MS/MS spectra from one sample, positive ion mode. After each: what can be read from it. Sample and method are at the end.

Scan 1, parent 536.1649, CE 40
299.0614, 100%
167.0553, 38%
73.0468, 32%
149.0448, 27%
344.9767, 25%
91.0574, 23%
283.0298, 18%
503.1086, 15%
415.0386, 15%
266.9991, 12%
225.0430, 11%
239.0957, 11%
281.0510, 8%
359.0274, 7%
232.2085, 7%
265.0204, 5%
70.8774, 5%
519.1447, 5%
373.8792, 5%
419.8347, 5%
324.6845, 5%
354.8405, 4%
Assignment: Likely siloxane background ion. Retention time: 1522 s.

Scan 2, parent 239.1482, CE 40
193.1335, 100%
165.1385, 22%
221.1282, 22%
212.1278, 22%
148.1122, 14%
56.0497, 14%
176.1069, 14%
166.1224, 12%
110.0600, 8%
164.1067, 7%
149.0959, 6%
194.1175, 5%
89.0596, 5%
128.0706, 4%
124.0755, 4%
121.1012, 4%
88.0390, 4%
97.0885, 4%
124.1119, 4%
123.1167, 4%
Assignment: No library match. Formula: undetermined. Small ions: 166.1224 C10H16NO+, 165.1385 C10H17N2+, 164.1067 C10H14NO+, 149.0959 C10H13O+, 110.0600 C6H8NO+, 56.0497 C3H6N+. The spectrum may be mixed. Retention time: 1504 s.

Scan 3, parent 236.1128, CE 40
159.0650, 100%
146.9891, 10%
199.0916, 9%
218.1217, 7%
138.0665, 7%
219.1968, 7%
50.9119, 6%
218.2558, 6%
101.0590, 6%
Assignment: [M+NH4]+ of C9H14O6; best candidate, uncertain: triacetin, CC(=O)OCC(COC(C)=O)OC(C)=O. Retention time: 1513 s.
Assigned peaks: m/z 101.0590 C5H9O2+; m/z 159.0650 C7H11O4+ (loss of C2H7NO2)
Chance of each structure for C9H14O6 [M+NH4]+: triacetin, CC(=O)OCC(COC(C)=O)OC(C)=O 61%; something else 39%

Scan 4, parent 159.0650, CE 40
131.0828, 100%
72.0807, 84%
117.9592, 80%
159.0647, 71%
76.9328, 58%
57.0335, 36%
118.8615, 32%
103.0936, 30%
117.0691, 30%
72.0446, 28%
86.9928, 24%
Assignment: Best ion formula, uncertain: C7H11O4+. May be an in-source fragment. Much of the strong signal is not assigned to this ion. Retention time: 1501 s.

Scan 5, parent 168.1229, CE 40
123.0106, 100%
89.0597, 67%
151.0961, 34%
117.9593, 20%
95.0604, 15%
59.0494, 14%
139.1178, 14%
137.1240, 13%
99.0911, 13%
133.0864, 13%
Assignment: The ion is C6H18NO4+. The spectrum may be mixed. Retention time: 1517 s.

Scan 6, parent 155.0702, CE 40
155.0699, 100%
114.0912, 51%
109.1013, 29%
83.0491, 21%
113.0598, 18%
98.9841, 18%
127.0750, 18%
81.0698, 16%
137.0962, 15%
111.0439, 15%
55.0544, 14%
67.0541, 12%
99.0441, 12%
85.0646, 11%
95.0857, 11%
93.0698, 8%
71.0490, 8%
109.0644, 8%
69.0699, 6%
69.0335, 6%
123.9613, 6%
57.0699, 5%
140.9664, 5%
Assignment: The ion is C8H11O3+. May be an in-source fragment. The spectrum may be mixed. Retention time: 1497 s.
Assigned peaks: m/z 55.0544 C4H7+; m/z 57.0699 C4H9+ (loss of C4H2O3); m/z 67.0541 C5H7+ (loss of C3H4O3); m/z 69.0335 C4H5O+ (loss of C4H6O2); m/z 69.0699 C5H9+ (loss of C3H2O3); m/z 71.0490 C4H7O+ (loss of C4H4O2); m/z 81.0698 C6H9+ (loss of C2H2O3); m/z 83.0491 C5H7O+ (loss of C3H4O2); m/z 85.0646 C5H9O+ (loss of C3H2O2); m/z 93.0698 C7H9+ (loss of CH2O3); m/z 99.0441 C5H7O2+ (loss of C3H4O); m/z 109.0644 C7H9O+ (loss of CH2O2); m/z 111.0439 C6H7O2+ (loss of C2H4O); m/z 113.0598 C6H9O2+ (loss of C2H2O); m/z 127.0750 C7H11O2+ (loss of CO); m/z 155.0699 C8H11O3+ precursor

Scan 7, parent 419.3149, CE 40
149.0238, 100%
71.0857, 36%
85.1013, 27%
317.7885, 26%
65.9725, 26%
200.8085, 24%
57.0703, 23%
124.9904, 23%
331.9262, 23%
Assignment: Ion C26H43O4+, likely [M+H]+ of C26H42O4; structure open. Likely class: Benzene and substituted derivatives. Retention time: 1517 s.
Assigned peaks: m/z 57.0703 C4H9+; m/z 71.0857 C5H11+; m/z 85.1013 C6H13+; m/z 149.0238 C8H5O3+
Chance of each structure for C26H42O4 [M+H]+: Diisononyl phthalate, CC(C)CCCCCCOC(=O)c1ccccc1C(=O)OCCCCCCC(C)C 30%; Bis(3,5,5-trimethylhexyl) phthalate, CC(CCOC(=O)c1ccccc1C(=O)OCCC(C)CC(C)(C)C)CC(C)(C)C 5%; bis(2,4-dimethylheptyl) benzene-1,2-dicarboxylate, CCCC(C)CC(C)COC(=O)c1ccccc1C(=O)OCC(C)CC(C)CCC 3%; something else 62%

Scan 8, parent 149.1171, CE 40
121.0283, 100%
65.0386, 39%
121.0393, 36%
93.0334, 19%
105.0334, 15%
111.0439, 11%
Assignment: Best ion formula, uncertain: C7H17O3+. The spectrum may be mixed. Retention time: 1498 s.

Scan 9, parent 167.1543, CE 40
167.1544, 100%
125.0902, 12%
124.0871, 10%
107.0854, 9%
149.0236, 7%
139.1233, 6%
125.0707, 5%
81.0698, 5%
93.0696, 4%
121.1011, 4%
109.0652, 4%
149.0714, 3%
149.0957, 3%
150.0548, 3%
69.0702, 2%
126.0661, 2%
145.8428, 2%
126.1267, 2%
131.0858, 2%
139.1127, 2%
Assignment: Best ion formula, uncertain: C10H19N2+. The spectrum may be mixed. Retention time: 1515 s.

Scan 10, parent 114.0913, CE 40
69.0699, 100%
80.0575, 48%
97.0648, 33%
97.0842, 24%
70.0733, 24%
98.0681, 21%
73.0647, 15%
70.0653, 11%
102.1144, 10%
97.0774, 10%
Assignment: Ion C6H12NO+, likely [M+H]+ of C6H11NO; structure open. Retention time: 1498 s.
Assigned peaks: m/z 69.0699 C5H9+ (loss of CH3NO); m/z 70.0653 C4H8N+ (loss of C2H4O); m/z 73.0647 C4H9O+ (loss of C2H3N); m/z 97.0648 C6H9O+ (loss of NH3)

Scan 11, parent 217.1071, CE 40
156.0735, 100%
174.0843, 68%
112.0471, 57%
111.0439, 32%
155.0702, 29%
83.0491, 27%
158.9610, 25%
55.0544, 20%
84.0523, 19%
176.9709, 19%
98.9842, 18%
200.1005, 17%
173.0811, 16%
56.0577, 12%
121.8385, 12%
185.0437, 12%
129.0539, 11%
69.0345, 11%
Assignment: The ion is C10H17O5+. Another ion of the same compound would help confirm this. Much of the strong signal is not assigned to this ion. Retention time: 1516 s.

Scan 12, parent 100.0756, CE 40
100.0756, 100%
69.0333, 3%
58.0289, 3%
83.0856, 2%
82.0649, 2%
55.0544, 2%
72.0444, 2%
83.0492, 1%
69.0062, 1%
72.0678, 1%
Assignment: Ion C5H10NO+, likely [M+H]+ of C5H9NO; structure open. Retention time: 1502 s.
Assigned peaks: m/z 55.0544 C4H7+ (loss of CH3NO); m/z 58.0289 C2H4NO+ (loss of C3H6); m/z 69.0333 C4H5O+ (loss of CH5N); m/z 72.0444 C3H6NO+ (loss of C2H4); m/z 82.0649 C5H8N+ (loss of H2O); m/z 83.0492 C5H7O+ (loss of NH3); m/z 100.0756 C5H10NO+ precursor
Chance of each structure for C5H9NO [M+H]+: Butyl isocyanate, CCCCN=C=O 8%; 4-ethylazetidin-2-one, CCC1CC(=O)N1 7%; something else 85%

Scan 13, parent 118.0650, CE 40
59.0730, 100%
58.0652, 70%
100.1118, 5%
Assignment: Best ion formula, uncertain: C8H8N+. The spectrum may be mixed. Retention time: 1499 s.

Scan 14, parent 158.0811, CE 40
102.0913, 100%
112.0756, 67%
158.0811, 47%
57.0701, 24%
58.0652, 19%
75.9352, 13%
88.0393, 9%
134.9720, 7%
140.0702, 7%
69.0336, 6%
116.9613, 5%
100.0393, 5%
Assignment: Ion C7H12NO3+, likely [M+H]+ of C7H11NO3; structure open. The spectrum may be mixed. Retention time: 1506 s.
Assigned peaks: m/z 57.0701 C4H9+; m/z 58.0652 C3H8N+; m/z 69.0336 C4H5O+ (loss of C3H7NO2); m/z 88.0393 C3H6NO2+ (loss of C4H6O); m/z 100.0393 C4H6NO2+ (loss of C3H6O); m/z 102.0913 C5H12NO+ (loss of C2O2); m/z 112.0756 C6H10NO+ (loss of CH2O2); m/z 140.0702 C7H10NO2+ (loss of H2O); m/z 158.0811 C7H12NO3+ precursor

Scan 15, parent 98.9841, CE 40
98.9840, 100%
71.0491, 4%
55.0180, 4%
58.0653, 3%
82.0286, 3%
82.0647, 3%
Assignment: Best ion formula, uncertain: C2H4KO2+. May be an in-source fragment. The spectrum may be mixed. Retention time: 1497 s.

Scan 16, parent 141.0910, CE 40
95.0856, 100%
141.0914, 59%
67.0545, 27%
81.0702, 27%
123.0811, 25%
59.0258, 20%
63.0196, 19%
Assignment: Ion C8H13O2+, likely [M+H]+ of C8H12O2; structure open. Retention time: 1515 s.
Assigned peaks: m/z 67.0545 C5H7+ (loss of C3H6O2); m/z 81.0702 C6H9+ (loss of C2H4O2); m/z 95.0856 C7H11+ (loss of CH2O2); m/z 123.0811 C8H11O+ (loss of H2O); m/z 141.0914 C8H13O2+ precursor

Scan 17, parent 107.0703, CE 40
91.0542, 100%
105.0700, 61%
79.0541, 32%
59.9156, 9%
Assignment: Best ion formula, uncertain: C4H11O3+. Much of the strong signal is not assigned to this ion. Retention time: 1522 s.

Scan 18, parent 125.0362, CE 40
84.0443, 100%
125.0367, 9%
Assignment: Best ion formula, uncertain: C5H10KO+. Another ion of the same compound would help confirm this. The spectrum may be mixed. Retention time: 1510 s.

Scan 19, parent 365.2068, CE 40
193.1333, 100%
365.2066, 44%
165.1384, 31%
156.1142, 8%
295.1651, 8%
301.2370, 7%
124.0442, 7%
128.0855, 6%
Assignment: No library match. Candidate ion formulas, none certain: C19H29N2O5+, score 0.83. The first would be C19H28N2O5 as [M+H]+. Under C19H29N2O5+: main product ions: 295.1651 C15H23N2O4+, 193.1333 C11H17N2O+, 165.1384 C10H17N2+. Retention time: 1500 s.

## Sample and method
MS platform: Thermo Q Exactive HF-X Orbitrap
Method: data-dependent MS/MS, positive mode
Run type: pooled QC
Sample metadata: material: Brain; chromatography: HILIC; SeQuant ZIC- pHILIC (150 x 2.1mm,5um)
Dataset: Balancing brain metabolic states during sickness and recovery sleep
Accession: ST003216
